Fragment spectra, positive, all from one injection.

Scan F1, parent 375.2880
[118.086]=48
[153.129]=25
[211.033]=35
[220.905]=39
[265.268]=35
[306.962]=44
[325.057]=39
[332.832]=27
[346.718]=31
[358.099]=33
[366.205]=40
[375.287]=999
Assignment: Best ion formula, uncertain: C22H40NaO3+. Another ion of the same compound would help confirm this. Eluted at 8.9 min.

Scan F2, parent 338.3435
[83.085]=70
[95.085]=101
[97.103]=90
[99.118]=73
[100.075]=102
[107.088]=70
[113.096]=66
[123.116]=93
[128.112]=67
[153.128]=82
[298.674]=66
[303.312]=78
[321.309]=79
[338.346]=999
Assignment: Ion formula C22H44NO+; adduct and structure open. A better scan would help confirm this. Eluted at 9.0 min.

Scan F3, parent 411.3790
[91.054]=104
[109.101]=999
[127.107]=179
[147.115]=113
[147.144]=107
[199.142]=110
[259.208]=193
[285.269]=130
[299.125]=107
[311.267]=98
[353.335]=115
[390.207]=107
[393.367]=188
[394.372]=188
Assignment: Precursor loses H2O to 393.367. Tentative formulas, best first: C28H47N2+, score 0.24. Eluted at 9.1 min.

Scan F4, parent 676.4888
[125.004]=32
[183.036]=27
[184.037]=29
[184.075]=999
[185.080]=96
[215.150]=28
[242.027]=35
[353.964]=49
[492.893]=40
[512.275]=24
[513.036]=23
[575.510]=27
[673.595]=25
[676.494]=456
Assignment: Best ion formula, uncertain: C36H71NO8P+. Likely class: Glycerophospholipids. (p = 0.75). Eluted at 9.2 min.

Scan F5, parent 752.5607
[125.002]=39
[146.981]=40
[184.074]=999 (C5H15NO4P+)
[361.274]=71 (C23H37O3+)
[362.284]=58
[364.266]=42
[389.308]=68 (C25H41O3+)
[392.294]=65
[571.476]=54 (C37H63O4+)
[577.513]=73
[612.546]=40 (C37H75NO3P+)
[695.458]=39
[750.562]=38
[752.564]=137
Assignment: Ion formula C43H79NO7P+; adduct and structure open. Likely class: Glycerophospholipids. A better scan would help confirm this. (p = 0.93). Eluted at 9.4 min.

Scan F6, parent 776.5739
[125.000]=58 (C2H6O4P+)
[138.059]=55
[144.066]=58 (C6H10NO3+)
[184.074]=999 (C5H15NO4P+)
[185.078]=43
[186.079]=55
[204.088]=55 (C8H14NO5+)
[264.270]=105 (C18H34N+)
[274.094]=71
[366.138]=51
[385.280]=45
[774.544]=59
[774.607]=60
[776.578]=262 (C42H83NO9P+ (precursor))
Assignment: Tentatively the lipid PC 34:1;O (C42H82NO9P, [M+H]+). A better scan would help confirm this. (p = 0.58). Eluted at 9.4 min.

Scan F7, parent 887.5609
[119.085]=57 (C9H11+)
[123.117]=70 (C9H15+)
[133.104]=67 (C10H13+)
[184.074]=66
[203.185]=100
[269.224]=48
[339.287]=172 (C21H39O3+)
[341.309]=317 (C21H41O3+)
[342.308]=77
[625.520]=606
[626.523]=295
[627.534]=999
[628.541]=500
[884.523]=56
Assignment: Tentatively the lipid PI 38:4 (C47H83O13P, [M+H]+). (p = 0.51). Eluted at 10.1 min.

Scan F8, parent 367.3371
[121.102]=397 (C9H13+)
[123.116]=246
[135.118]=206 (C10H15+)
[145.101]=184 (C11H13+)
[147.118]=525 (C11H15+)
[149.132]=356 (C11H17+)
[159.122]=272
[161.133]=389 (C12H17+)
[215.180]=253 (C16H23+)
[219.208]=198
[233.228]=217 (C17H29+)
[285.261]=191 (C21H33+ loss of C6H10)
[365.134]=224
[367.336]=999 (C27H43+ (precursor))
Assignment: Best ion formula, uncertain: C27H43+. (p = 0.86). Eluted at 10.3 min.

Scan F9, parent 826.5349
[86.096]=115 (C5H12N+)
[117.092]=83 (C6H13O2+)
[146.978]=83
[175.134]=144 (C9H19O3+)
[184.075]=480
[305.983]=296
[306.987]=74
[439.221]=64
[643.415]=58
[643.467]=284
[644.467]=167
[767.461]=169 (C43H69NaO8P+ loss of C3H9N)
[768.451]=89
[826.537]=999 (C46H78NNaO8P+ (precursor))
Assignment: Best ion formula, uncertain: C46H78NNaO8P+. Another ion of the same compound would help confirm this. (p = 0.83). Eluted at 10.3 min.

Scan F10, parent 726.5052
[86.097]=54 (C5H12N+)
[125.000]=55 (C2H6O4P+)
[146.982]=432
[184.075]=999
[185.078]=36
[413.209]=32
[521.459]=154 (C33H61O4+)
[522.461]=50
[543.441]=178
[544.444]=67
[545.450]=29
[667.434]=195 (C37H64O8P+ loss of C3H9N)
[668.433]=67 (C36H63NO8P+ loss of C4H10)
[726.506]=787 (C40H73NO8P+ (precursor))
Assignment: Ion C40H73NO8P+, likely [M+H]+ of C40H72NO8P; structure open. Likely class: Glycerophospholipids. A better scan would help confirm this. (p = 0.85). Eluted at 10.4 min.

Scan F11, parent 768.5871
[124.999]=46 (C2H6O4P+)
[146.986]=42 (C4H4O4P+)
[184.076]=999
[185.073]=74
[195.006]=51 (C5H8O6P+)
[385.272]=112
[388.273]=46
[624.506]=99
[627.535]=41
[629.567]=59 (C38H78O4P+)
[764.607]=59
[765.539]=85
[766.562]=48
[768.586]=246 (C44H83NO7P+ (precursor))
Assignment: Probably PC O-36:4, C44H82NO7P, as [M+H]+. (p = 0.75). Eluted at 10.4 min.

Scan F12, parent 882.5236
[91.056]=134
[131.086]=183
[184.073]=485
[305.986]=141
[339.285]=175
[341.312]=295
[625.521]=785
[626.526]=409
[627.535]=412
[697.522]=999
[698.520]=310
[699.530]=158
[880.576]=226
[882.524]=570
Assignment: Best ion formula, uncertain: C50H77NO10P+. A better scan would help confirm this. Eluted at 10.4 min.

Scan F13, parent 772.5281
[81.070]=54 (C6H9+)
[87.044]=53 (C4H7O2+)
[146.985]=86 (C4H4O4P+)
[184.075]=999
[185.079]=77
[385.277]=240
[386.277]=110
[388.261]=115 (C20H39NO4P+)
[629.543]=117
[631.519]=48
[768.591]=80
[769.594]=138
[770.591]=134
[772.523]=182
Assignment: Ion C45H75NO7P+, likely [M+H]+ of C45H74NO7P; structure open. Likely class: Glycerophospholipids. (p = 0.79). Eluted at 10.4 min.

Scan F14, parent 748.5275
[86.096]=45 (C5H12N+)
[146.983]=181
[184.075]=999
[185.076]=62
[361.275]=112 (C23H37O3+)
[388.261]=50 (C20H39NO4P+)
[547.479]=46 (C35H63O4+)
[569.452]=145
[577.520]=84
[578.524]=79
[693.442]=101
[745.579]=51
[746.574]=193
[748.526]=249 (C43H75NO7P+ (precursor))
Assignment: Ion C43H75NO7P+, likely [M+H]+ of C43H74NO7P; structure open. (p = 0.72). Eluted at 10.7 min.

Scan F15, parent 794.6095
[125.002]=45 (C2H6O4P+)
[184.075]=999
[185.078]=185
[186.080]=64
[313.273]=40
[605.552]=92
[606.550]=74 (C38H72NO4+)
[624.500]=60 (C33H71NO7P+)
[651.535]=38
[790.621]=123
[791.553]=58
[791.614]=74
[792.568]=72
[794.601]=209 (C46H85NO7P+ (precursor))
Assignment: Ion C46H85NO7P+, likely [M+H]+ of C46H84NO7P; structure open. Likely class: Glycerophospholipids. (p = 0.84). Eluted at 10.7 min.

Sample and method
Source: Mus musculus
Mass spectrometer: maXis
Material: fetal brain
Treatment: poly I:C, no Streptococcus
Study: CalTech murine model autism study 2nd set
